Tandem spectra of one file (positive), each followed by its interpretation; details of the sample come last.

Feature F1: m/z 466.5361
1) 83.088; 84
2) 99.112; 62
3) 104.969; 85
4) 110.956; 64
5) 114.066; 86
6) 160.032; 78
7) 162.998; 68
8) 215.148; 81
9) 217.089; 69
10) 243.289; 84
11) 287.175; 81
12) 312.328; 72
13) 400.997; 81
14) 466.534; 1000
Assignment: Tentative composition C32H68N+. A better scan would help confirm this. It comes off at 11.4 min.

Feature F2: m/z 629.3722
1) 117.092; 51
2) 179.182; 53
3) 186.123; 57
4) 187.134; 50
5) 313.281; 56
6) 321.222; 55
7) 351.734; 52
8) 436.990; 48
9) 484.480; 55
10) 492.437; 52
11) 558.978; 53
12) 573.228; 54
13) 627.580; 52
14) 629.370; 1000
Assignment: Tentative composition C38H55NaO4P+. This ion alone may not settle the call. It comes off at 11.5 min.

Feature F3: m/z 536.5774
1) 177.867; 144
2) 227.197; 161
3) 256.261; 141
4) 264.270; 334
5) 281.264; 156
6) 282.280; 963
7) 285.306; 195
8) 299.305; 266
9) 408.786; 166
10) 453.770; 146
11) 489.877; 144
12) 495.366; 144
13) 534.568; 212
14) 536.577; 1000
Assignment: Tentative composition C36H74NO+. Some main peaks are unassigned, so the spectrum may be mixed. It comes off at 11.5 min.

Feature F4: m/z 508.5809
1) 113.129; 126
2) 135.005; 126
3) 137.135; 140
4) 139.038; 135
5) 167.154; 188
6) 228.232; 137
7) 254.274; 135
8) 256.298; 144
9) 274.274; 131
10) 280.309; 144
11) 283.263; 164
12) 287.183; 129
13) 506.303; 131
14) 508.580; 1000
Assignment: Tentative composition C35H74N+. Some main peaks are unassigned, so the spectrum may be mixed. It comes off at 11.5 min.

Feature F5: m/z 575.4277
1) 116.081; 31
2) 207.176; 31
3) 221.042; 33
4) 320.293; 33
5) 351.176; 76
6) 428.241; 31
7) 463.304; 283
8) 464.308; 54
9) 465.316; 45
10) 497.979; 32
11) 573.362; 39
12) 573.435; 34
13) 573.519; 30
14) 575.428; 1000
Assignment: Tentative composition C33H60NaO6+. Confidence 0.56. It comes off at 11.6 min.
Annotated peaks: 207.176 C14H23O+; 221.042 C9H10NaO5+; 351.176 C17H28NaO6+; 463.304 C25H44NaO6+; 465.316 C25H46NaO6+; 575.428 C33H60NaO6+ precursor

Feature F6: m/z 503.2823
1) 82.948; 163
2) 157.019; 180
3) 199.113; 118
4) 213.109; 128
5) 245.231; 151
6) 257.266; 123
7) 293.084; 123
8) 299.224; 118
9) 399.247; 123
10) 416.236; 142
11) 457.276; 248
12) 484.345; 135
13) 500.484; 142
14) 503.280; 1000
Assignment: Neutral losses: CH2O2 to 457.276. It comes off at 11.6 min.

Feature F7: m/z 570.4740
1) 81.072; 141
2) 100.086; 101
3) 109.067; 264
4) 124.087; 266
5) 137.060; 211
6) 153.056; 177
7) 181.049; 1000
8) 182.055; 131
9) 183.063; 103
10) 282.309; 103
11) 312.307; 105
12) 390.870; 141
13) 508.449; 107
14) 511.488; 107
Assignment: Tentative composition C33H64NO6+. Confidence 0.81. It comes off at 11.6 min.
Annotated peaks: 137.060 C8H9O2+; 153.056 C8H9O3+; 181.049 C9H9O4+
Chance of each structure for C33H60O6 [M+NH4]+: trioctyl cyclohexane-1,2,3-tricarboxylate, CCCCCCCCOC(=O)C1CCCC(C(=O)OCCCCCCCC)C1C(=O)OCCCCCCCC, p=9%; trioctyl cyclohexane-1,2,4-tricarboxylate, CCCCCCCCOC(=O)C1CCC(C(=O)OCCCCCCCC)C(C(=O)OCCCCCCCC)C1, p=4%; other, p=87%

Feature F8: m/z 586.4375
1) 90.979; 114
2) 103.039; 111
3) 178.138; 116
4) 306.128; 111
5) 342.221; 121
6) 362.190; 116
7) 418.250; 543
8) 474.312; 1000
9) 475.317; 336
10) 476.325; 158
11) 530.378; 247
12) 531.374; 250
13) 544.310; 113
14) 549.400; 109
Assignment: Tentative composition C38H56N3O2+. Confidence 0.57. It comes off at 11.7 min.
Annotated peaks: 306.128 C23H16N+; 418.250 C26H32N3O2+; 474.312 C30H40N3O2+; 476.325 C30H42N3O2+; 530.378 C34H48N3O2+ loss of C4H8

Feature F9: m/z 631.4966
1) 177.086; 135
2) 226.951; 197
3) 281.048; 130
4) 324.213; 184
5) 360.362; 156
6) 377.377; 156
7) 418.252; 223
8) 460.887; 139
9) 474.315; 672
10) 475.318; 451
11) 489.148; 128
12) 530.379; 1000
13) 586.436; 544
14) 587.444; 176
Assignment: Tentative composition C37H68NaO6+. A better scan would help confirm this. Some main peaks are unassigned, so the spectrum may be mixed. It comes off at 11.7 min.

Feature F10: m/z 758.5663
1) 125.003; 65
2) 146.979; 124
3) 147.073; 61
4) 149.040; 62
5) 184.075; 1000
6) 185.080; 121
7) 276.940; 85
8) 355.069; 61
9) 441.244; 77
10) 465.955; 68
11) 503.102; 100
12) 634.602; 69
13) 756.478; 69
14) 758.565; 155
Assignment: Likely the lipid PC 34:2 (C42H80NO8P, [M+H]+). Confidence 0.74. It comes off at 11.8 min.
Annotated peaks: 184.075 C12H10NO+; 758.565 C42H81NO8P+ precursor

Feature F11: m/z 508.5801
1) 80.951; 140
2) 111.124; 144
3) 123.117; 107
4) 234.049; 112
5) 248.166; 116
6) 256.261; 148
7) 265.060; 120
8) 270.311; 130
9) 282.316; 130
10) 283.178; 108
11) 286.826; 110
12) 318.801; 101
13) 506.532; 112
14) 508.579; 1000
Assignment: Tentative composition C35H74N+. A better scan would help confirm this. It comes off at 12.1 min.

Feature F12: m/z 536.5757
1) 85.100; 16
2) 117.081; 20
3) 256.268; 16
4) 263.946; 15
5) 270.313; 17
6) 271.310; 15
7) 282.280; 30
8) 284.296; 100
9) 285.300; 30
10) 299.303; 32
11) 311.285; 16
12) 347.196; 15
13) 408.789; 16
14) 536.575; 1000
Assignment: Tentative composition C36H74NO+. It comes off at 12.1 min.

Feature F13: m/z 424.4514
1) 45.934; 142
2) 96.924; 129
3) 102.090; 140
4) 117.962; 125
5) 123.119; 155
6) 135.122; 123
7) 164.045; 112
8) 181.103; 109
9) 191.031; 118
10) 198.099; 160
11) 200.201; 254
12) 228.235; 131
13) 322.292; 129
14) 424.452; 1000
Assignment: Tentative composition C28H58NO+. Some main peaks are unassigned, so the spectrum may be mixed. It comes off at 12.4 min.

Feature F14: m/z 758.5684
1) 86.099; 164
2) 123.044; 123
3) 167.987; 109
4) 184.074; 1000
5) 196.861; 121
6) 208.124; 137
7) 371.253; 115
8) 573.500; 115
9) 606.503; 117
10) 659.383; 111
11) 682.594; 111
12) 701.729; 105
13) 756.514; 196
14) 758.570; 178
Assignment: Likely the lipid PC 34:2 (C42H80NO8P, [M+H]+). Confidence 0.74. It comes off at 12.4 min.
Annotated peaks: 123.044 C7H7O2+; 371.253 C17H40O6P+; 606.503 C37H69NO3P+; 758.570 C42H81NO8P+ precursor

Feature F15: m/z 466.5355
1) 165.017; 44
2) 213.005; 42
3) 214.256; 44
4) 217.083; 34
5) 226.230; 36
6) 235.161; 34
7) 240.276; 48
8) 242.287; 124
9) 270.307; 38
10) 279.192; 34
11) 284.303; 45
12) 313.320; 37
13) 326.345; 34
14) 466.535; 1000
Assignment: Tentative composition C32H68N+. It comes off at 12.5 min.

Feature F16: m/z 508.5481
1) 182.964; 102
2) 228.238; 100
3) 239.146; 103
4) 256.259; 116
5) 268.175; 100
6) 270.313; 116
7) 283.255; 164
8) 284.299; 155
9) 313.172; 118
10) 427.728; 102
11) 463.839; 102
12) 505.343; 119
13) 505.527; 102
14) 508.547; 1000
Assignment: Tentative composition C34H70NO+. A better scan would help confirm this. It comes off at 12.6 min.

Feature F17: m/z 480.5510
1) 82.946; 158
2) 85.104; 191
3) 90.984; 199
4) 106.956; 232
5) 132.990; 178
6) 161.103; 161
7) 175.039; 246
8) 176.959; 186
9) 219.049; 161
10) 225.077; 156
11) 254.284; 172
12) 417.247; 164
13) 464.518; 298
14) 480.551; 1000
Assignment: Tentative composition C33H70N+. Some main peaks are unassigned, so the spectrum may be mixed. It comes off at 12.7 min.

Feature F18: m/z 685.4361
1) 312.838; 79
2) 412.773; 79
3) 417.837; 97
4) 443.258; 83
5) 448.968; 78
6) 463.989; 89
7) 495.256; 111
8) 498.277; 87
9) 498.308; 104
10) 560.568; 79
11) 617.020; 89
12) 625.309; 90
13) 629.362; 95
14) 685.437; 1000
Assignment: Tentative composition C42H63NaO4P+. This ion alone may not settle the call. It comes off at 12.7 min.

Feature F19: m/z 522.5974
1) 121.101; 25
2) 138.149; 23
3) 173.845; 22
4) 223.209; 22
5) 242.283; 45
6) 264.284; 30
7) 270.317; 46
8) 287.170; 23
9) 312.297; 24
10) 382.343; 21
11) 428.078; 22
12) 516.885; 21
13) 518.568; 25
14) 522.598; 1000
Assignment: Tentative composition C36H76N+. It comes off at 12.8 min.

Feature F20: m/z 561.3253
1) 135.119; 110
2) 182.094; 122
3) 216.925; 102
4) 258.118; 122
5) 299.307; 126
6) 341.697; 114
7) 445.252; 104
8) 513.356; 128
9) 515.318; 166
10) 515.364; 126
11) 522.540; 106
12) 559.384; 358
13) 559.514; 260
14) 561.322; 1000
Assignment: Neutral losses: CH2O2 to 515.318. It comes off at 13.0 min.

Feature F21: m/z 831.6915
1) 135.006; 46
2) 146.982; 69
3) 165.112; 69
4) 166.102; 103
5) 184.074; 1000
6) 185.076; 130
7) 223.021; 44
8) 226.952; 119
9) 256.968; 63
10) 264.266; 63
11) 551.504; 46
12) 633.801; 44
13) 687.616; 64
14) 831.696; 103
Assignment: Tentative composition C47H96N2O7P+. It comes off at 13.2 min.
Annotated peaks: 165.112 C7H17O4+; 831.696 C47H96N2O7P+ precursor

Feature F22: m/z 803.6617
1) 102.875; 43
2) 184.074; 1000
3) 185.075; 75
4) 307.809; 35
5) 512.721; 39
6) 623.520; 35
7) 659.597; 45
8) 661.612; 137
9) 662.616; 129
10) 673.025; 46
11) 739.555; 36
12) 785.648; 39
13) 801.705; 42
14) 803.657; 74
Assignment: Likely the lipid SM 40:1;O3 (C45H91N2O7P, [M+H]+). Confidence 0.74. It comes off at 13.2 min.
Annotated peaks: 662.616 C39H85NO4P+; 803.657 C45H92N2O7P+ precursor

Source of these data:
Source given for the study: Homo sapiens
MS platform: maXis
Preparation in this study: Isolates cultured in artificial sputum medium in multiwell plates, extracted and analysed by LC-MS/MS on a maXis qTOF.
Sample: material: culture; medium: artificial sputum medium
Project: CF Strains ASM Media
Tags: Cystic Fibrosis, isolates, pathogen
Accession: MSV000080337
